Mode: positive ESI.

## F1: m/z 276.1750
vs (over 50%): m/z 276.175 [C20H22N+ (precursor)]
s (20 to 50%): m/z 58.066 [C3H8N+ dimethyliminium], 216.094 [C17H12+•], 231.117 [C18H15+]
m (5 to 20%): m/z 84.081 [C5H10N+], 168.992, 184.986, 191.086 [C15H11+], 205.102 [C16H13+ (piece *C=C1c2ccccc2C=Cc2ccccc21)], 253.085
w (up to 5%): m/z 70.097, 84.960, 100.974, 161.910, 188.166, 215.086
Result: [M+H]+ of C20H21N, probably cyclobenzaprine, CN(C)CCC=C1c2ccccc2C=Cc2ccccc21. Class: Dibenzocycloheptenes. Confidence 0.72. tR 252 s.
Ranked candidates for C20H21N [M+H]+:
  cyclobenzaprine, CN(C)CCC=C1c2ccccc2C=Cc2ccccc21, p=0.72
  none of these, p=0.28

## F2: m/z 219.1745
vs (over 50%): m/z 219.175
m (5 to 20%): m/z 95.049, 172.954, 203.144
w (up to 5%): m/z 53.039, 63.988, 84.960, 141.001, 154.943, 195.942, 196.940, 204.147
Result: Ion formula probably C15H23O+. tR 254 s.

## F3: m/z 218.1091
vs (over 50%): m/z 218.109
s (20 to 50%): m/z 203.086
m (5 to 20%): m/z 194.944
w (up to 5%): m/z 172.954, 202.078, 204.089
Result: Tentative formulas, best first: C12H13FN3+, score 0.09. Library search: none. tR 258 s.

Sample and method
Organism: Mus musculus
MS platform: Q Exactive
Preparation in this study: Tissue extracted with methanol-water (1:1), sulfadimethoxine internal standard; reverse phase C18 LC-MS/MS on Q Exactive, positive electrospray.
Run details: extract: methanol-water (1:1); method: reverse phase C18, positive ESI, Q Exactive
Dataset: ABX 3D Mouse Plates 1-16
MassIVE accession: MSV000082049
